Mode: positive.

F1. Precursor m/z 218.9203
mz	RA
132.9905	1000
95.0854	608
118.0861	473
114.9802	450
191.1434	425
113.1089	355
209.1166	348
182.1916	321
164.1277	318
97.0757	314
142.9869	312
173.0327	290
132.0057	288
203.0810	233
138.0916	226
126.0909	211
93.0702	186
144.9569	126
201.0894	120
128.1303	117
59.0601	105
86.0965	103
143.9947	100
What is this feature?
No annotation.

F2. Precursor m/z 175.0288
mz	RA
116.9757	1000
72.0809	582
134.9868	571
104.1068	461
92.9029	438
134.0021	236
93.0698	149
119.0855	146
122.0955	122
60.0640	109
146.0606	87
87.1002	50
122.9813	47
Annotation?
Unknown.

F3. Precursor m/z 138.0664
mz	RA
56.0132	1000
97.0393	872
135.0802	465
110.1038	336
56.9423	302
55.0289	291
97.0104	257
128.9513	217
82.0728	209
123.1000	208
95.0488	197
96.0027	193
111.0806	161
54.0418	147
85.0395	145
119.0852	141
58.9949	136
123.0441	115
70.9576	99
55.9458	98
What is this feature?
Tentative composition C6H8N3O+.

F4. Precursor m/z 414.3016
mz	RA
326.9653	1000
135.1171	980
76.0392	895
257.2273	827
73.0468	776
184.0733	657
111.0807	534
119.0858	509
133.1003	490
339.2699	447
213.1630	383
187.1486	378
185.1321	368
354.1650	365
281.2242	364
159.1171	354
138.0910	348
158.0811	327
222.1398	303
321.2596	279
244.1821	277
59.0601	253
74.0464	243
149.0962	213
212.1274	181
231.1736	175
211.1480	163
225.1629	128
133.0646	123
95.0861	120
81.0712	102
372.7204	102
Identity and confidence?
Precursor loses C2H5NO2 to 339.2699. By mass alone: 159.1171 C12H15+, 158.0811 C7H12NO3+, 149.0962 C10H13O+, 135.1171 C10H15+, 119.0858 C9H11+, 111.0807 C7H11O+, 95.0861 C7H11+, 76.0392 C2H6NO2+, 59.0601 C2H7N2+.

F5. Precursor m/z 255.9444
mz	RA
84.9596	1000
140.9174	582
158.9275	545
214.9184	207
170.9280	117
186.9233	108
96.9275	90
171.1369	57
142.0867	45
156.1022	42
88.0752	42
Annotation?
Likely inorganic or metal-containing ion. Estimated probability 0.80.

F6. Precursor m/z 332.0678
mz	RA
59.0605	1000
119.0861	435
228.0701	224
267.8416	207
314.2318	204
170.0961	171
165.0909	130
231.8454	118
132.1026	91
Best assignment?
Formula candidates: C13H15N3NaO4S+, score 0.19; C13H13F3N3O2S+, score 0.14. By mass alone: 170.0961 C12H12N+, 119.0861 C9H11+, 59.0605 C2H7N2+.

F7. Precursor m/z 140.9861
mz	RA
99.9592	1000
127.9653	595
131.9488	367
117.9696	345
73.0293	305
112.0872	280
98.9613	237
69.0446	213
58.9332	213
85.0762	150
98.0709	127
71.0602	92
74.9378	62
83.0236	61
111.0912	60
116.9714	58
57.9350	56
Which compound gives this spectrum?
Likely inorganic or metal-containing ion. Estimated probability 0.65.

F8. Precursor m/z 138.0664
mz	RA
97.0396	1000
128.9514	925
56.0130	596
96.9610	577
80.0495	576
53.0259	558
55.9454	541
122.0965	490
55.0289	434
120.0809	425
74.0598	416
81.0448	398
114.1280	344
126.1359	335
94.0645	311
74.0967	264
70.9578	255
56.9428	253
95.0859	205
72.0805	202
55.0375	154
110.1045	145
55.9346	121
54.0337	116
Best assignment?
Tentative composition C6H8N3O+.

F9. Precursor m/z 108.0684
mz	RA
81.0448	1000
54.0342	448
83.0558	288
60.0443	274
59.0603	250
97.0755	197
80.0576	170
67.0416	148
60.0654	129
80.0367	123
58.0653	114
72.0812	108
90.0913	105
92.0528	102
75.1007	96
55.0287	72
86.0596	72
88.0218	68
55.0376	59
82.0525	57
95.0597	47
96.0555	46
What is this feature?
Precursor loses C2H4 to 80.0367, CH4S to 60.0654. By mass alone: 81.0448 C4H5N2+, 55.0287 C2H3N2+, 54.0342 C3H4N+.

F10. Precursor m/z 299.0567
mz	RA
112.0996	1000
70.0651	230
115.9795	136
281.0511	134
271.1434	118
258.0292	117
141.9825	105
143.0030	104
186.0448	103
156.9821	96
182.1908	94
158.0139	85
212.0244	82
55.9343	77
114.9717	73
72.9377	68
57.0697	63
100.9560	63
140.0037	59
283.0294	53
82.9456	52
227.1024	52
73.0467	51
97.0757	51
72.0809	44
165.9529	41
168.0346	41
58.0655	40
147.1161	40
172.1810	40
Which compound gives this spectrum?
By mass alone: 97.0757 C5H9N2+, 70.0651 C4H8N+, 57.0697 C4H9+. Often a marker: 70.0651 (proline immonium); isomers are possible.

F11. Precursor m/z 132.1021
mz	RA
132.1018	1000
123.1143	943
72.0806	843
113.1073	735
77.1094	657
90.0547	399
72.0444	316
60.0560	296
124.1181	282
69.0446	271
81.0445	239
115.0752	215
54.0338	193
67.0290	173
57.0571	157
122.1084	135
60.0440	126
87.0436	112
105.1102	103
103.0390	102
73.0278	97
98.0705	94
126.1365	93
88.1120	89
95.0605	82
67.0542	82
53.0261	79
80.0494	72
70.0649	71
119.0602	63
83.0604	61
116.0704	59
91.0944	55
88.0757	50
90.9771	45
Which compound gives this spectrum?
Likely formula C6H13NO2 ([M+H]+, ion C6H14NO2+).

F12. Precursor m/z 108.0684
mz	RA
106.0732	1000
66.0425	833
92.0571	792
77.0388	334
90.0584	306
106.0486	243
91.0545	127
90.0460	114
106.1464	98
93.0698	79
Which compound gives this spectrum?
Precursor loses H2O to 90.0584. By mass alone: 77.0388 C6H5+.

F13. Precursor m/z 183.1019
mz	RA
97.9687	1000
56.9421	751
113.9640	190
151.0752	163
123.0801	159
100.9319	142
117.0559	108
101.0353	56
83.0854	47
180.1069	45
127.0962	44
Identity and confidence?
Likely formula C10H14O3 ([M+H]+, ion C10H15O3+). Much of the strong signal is not assigned to this ion.

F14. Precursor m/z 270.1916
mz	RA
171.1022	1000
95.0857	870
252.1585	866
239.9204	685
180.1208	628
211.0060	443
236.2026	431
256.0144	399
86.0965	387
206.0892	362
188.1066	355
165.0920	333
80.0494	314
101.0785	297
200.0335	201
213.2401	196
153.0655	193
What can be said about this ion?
Precursor loses H2S to 236.2026.

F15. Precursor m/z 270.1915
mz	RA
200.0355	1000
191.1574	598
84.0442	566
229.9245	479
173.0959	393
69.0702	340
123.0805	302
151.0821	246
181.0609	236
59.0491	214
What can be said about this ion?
By mass alone: 69.0702 C5H9+, 59.0491 C3H7O+.

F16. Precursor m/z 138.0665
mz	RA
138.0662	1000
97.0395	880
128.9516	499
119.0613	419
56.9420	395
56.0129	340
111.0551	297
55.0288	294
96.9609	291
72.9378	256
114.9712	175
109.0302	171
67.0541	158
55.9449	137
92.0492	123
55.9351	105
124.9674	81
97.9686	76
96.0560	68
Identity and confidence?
The ion is C6H8N3O+.
